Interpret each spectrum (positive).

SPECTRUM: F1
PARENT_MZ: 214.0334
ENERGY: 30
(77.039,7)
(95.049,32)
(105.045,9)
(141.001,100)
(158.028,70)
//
No confident match or formula. The spectrum may be mixed. Elutes at 3.9 min.

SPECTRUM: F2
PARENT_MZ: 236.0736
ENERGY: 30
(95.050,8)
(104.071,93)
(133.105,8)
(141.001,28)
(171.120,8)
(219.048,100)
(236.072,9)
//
Small ions: 104.071 C4H10NO2+, 95.050 C6H7O+. Elutes at 3.9 min.

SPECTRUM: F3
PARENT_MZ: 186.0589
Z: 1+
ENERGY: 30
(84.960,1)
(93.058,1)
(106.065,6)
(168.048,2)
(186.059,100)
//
Tentative composition C8H12NO2S+. A better scan would help confirm this. Elutes at 3.9 min.
Peaks:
93.058 C6H7N+•
106.065 C7H8N+ (loss of CH4O2S)
168.048 C8H10NOS+ (loss of H2O)
186.059 C8H12NO2S+ precursor

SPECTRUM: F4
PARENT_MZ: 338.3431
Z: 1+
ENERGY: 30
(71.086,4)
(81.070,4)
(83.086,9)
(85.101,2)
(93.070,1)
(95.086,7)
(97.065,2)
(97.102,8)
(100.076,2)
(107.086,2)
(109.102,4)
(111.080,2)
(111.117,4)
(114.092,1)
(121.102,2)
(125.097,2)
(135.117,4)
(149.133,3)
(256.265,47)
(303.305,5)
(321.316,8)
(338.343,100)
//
Ion C22H44NO+, likely [M+H]+ of C22H43NO; structure open. Elutes at 3.9 min.
Peaks:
71.086 C5H11+
81.070 C6H9+
83.086 C6H11+
95.086 C7H11+
97.102 C7H13+
109.102 C8H13+
111.080 C7H11O+
111.117 C8H15+
135.117 C10H15+
149.133 C11H17+
256.265 C16H34NO+ (loss of C6H10)
303.305 C22H39+ (loss of H2O + NH3)
321.316 C22H41O+ (loss of NH3)
338.343 C22H44NO+ precursor
Possible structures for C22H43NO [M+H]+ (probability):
N-cyclohexylhexadecanamide, CCCCCCCCCCCCCCCC(=O)NC1CCCCC1, p=11%
something else, p=89%

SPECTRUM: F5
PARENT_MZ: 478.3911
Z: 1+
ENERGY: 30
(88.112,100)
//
Tentative composition C29H52NO4+. Elutes at 3.9 min.
Peaks:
88.112 C5H14N+

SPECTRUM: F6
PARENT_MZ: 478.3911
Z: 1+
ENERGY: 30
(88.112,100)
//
Tentative composition C29H52NO4+. Elutes at 4.0 min.
Peaks:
88.112 C5H14N+

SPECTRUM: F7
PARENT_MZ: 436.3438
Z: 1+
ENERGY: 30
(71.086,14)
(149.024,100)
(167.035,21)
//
Ion C26H46NO4+, likely [M+NH4]+ of C26H42O4; structure open. Likely class: Benzene and substituted derivatives. Elutes at 3.9 min.
Peaks:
71.086 C5H11+
149.024 C8H5O3+
167.035 C8H7O4+
Possible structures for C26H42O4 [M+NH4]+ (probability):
Dinonyl phthalate, CCCCCCCCCOC(=O)c1ccccc1C(=O)OCCCCCCCCC, p=11%
Octyl decyl phthalate, CCCCCCCCCCOC(=O)c1ccccc1C(=O)OCCCCCCCC, p=5%
1-O-heptyl 2-O-undecyl benzene-1,2-dicarboxylate, CCCCCCCCCCCOC(=O)c1ccccc1C(=O)OCCCCCCC, p=4%
bis(2-ethylheptyl) benzene-1,2-dicarboxylate, CCCCCC(CC)COC(=O)c1ccccc1C(=O)OCC(CC)CCCCC, p=3%
something else, p=77%

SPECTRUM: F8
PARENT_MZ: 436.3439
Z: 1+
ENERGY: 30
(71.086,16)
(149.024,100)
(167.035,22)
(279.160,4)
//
Ion C26H46NO4+, likely [M+NH4]+ of C26H42O4; structure open. Likely class: Benzene and substituted derivatives. Elutes at 3.9 min.
Peaks:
71.086 C5H11+
149.024 C8H5O3+
167.035 C8H7O4+
Possible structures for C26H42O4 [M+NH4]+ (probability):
Dinonyl phthalate, CCCCCCCCCOC(=O)c1ccccc1C(=O)OCCCCCCCCC, p=11%
Octyl decyl phthalate, CCCCCCCCCCOC(=O)c1ccccc1C(=O)OCCCCCCCC, p=5%
1-O-heptyl 2-O-undecyl benzene-1,2-dicarboxylate, CCCCCCCCCCCOC(=O)c1ccccc1C(=O)OCCCCCCC, p=4%
bis(2-ethylheptyl) benzene-1,2-dicarboxylate, CCCCCC(CC)COC(=O)c1ccccc1C(=O)OCC(CC)CCCCC, p=3%
something else, p=77%

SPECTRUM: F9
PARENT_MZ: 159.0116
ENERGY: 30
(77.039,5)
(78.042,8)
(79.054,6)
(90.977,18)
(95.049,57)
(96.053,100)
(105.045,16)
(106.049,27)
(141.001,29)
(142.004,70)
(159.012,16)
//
The ion is C6H7O3S+. Much of the strong signal is not assigned to this ion. The spectrum may be mixed. Elutes at 3.9 min.

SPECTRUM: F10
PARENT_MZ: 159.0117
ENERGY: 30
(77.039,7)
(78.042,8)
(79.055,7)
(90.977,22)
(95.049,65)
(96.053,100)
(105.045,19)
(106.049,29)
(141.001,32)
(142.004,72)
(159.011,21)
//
The ion is C6H7O3S+. Much of the strong signal is not assigned to this ion. The spectrum may be mixed. Elutes at 3.9 min.

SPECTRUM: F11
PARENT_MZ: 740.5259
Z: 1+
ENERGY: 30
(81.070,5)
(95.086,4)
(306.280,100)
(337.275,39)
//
Likely LNAPE 18:2/N-18:2, CCCCCC=CCC=CCCCCCCCC(=O)NCCOP(=O)(O)OCC(O)COC(=O)CCCCCCCC=CCC=CCCCCC or a close isomer (C41H74NO8P, [M+H]+). Likely class: Glycerophospholipids. Elutes at 3.9 min.
Peaks:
81.070 C6H9+
306.280 C20H36NO+
337.275 C21H37O3+
Possible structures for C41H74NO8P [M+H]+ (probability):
LNAPE 18:2/N-18:2, CCCCCC=CCC=CCCCCCCCC(=O)NCCOP(=O)(O)OCC(O)COC(=O)CCCCCCCC=CCC=CCCCCC, p=72%
something else, p=28%

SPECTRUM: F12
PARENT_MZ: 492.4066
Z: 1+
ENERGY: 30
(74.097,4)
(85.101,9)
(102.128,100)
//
Tentative composition C30H54NO4+. A better scan would help confirm this. Elutes at 4.0 min.
Peaks:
85.101 C6H13+
102.128 C6H16N+

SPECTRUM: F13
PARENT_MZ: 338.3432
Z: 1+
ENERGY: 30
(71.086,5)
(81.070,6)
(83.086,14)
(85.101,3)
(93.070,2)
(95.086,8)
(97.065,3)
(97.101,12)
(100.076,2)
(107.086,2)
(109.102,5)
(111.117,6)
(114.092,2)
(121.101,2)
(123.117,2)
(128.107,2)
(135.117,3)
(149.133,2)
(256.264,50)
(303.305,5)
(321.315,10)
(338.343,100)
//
The ion is C22H44NO+. Elutes at 3.9 min.
Peaks:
71.086 C5H11+
81.070 C6H9+
83.086 C6H11+
85.101 C6H13+
93.070 C7H9+
95.086 C7H11+
97.065 C6H9O+
97.101 C7H13+
107.086 C8H11+
109.102 C8H13+
111.117 C8H15+
114.092 C6H12NO+
123.117 C9H15+
128.107 C7H14NO+
135.117 C10H15+
256.264 C16H34NO+ (loss of C6H10)
303.305 C22H39+ (loss of H2O + NH3)
321.315 C22H41O+ (loss of NH3)
338.343 C22H44NO+ precursor
Possible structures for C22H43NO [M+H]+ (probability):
N-cyclohexylhexadecanamide, CCCCCCCCCCCCCCCC(=O)NC1CCCCC1, p=11%
something else, p=89%

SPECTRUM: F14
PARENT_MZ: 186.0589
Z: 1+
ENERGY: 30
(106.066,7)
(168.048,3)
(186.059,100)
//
Ion C8H12NO2S+, likely [M+H]+ of C8H11NO2S; structure open. Elutes at 3.9 min.
Peaks:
106.066 C7H8N+ (loss of CH4O2S)
168.048 C8H10NOS+ (loss of H2O)
186.059 C8H12NO2S+ precursor

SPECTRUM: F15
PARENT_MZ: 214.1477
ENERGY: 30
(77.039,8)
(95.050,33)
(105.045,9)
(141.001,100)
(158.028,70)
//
Not annotated. The spectrum may be mixed. Elutes at 3.9 min.

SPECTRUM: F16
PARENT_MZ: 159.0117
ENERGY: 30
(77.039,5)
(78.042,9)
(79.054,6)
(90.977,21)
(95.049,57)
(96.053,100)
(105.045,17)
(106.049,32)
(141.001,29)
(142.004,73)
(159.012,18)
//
The ion is C6H7O3S+. Much of the strong signal is not assigned to this ion. The spectrum may be mixed. Elutes at 4.0 min.

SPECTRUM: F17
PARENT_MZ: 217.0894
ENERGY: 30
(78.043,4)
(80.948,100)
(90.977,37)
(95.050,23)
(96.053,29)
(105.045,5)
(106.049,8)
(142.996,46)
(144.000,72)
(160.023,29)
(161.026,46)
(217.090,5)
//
Precursor loses C4H8 to 161.026. Small ions: 95.050 C6H7O+. Elutes at 3.9 min.

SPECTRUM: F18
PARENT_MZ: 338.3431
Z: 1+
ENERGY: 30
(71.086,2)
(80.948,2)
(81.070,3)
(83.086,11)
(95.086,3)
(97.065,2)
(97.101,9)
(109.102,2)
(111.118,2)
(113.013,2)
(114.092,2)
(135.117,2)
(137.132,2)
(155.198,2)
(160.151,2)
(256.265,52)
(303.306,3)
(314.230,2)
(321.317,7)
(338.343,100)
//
Ion C22H44NO+, likely [M+H]+ of C22H43NO; structure open. Elutes at 4.0 min.
Peaks:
71.086 C5H11+
81.070 C6H9+
83.086 C6H11+
95.086 C7H11+
97.101 C7H13+
111.118 C8H15+
135.117 C10H15+
256.265 C16H34NO+ (loss of C6H10)
303.306 C22H39+ (loss of H2O + NH3)
321.317 C22H41O+ (loss of NH3)
338.343 C22H44NO+ precursor
Possible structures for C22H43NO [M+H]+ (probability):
N-cyclohexylhexadecanamide, CCCCCCCCCCCCCCCC(=O)NC1CCCCC1, p=11%
something else, p=89%

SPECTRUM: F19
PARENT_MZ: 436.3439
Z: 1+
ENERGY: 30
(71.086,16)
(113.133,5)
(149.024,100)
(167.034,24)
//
Ion C26H46NO4+, likely [M+NH4]+ of C26H42O4; structure open. Likely class: Benzene and substituted derivatives. Elutes at 4.0 min.
Peaks:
71.086 C5H11+
113.133 C8H17+
149.024 C8H5O3+
167.034 C8H7O4+
Possible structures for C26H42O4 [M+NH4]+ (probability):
Dinonyl phthalate, CCCCCCCCCOC(=O)c1ccccc1C(=O)OCCCCCCCCC, p=11%
Octyl decyl phthalate, CCCCCCCCCCOC(=O)c1ccccc1C(=O)OCCCCCCCC, p=5%
1-O-heptyl 2-O-undecyl benzene-1,2-dicarboxylate, CCCCCCCCCCCOC(=O)c1ccccc1C(=O)OCCCCCCC, p=4%
bis(2-ethylheptyl) benzene-1,2-dicarboxylate, CCCCCC(CC)COC(=O)c1ccccc1C(=O)OCC(CC)CCCCC, p=3%
something else, p=77%

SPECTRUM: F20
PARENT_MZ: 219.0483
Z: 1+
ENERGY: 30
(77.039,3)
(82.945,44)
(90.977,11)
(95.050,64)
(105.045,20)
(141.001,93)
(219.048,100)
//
Likely Diphenylsulfone, O=S(=O)(c1ccccc1)c1ccccc1 (C12H10O2S, [M+H]+). Likely class: Benzene and substituted derivatives. Elutes at 3.9 min.
Peaks:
95.050 C6H7O+
141.001 C6H5O2S+ (*S(=O)(=O)c1ccccc1)
219.048 C12H11O2S+ precursor
Possible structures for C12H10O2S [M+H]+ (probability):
Diphenylsulfone, O=S(=O)(c1ccccc1)c1ccccc1, p=87%
something else, p=13%

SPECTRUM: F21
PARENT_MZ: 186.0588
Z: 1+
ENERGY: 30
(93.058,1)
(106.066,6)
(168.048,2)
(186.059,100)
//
Tentative composition C8H12NO2S+. A better scan would help confirm this. Elutes at 4.0 min.
Peaks:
93.058 C6H7N+•
106.066 C7H8N+ (loss of CH4O2S)
168.048 C8H10NOS+ (loss of H2O)
186.059 C8H12NO2S+ precursor

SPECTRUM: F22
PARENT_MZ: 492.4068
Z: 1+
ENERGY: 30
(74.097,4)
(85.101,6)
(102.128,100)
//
Tentative composition C30H54NO4+. Elutes at 3.9 min.
Peaks:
74.097 C4H12N+
85.101 C6H13+
102.128 C6H16N+

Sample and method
Instrument: Thermo Q Exactive Plus Orbitrap
Study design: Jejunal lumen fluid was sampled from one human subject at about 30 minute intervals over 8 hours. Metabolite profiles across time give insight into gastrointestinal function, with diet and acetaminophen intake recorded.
This injection: run type: pooled QC; method: CSH, positive mode; material: Jejunum
Study: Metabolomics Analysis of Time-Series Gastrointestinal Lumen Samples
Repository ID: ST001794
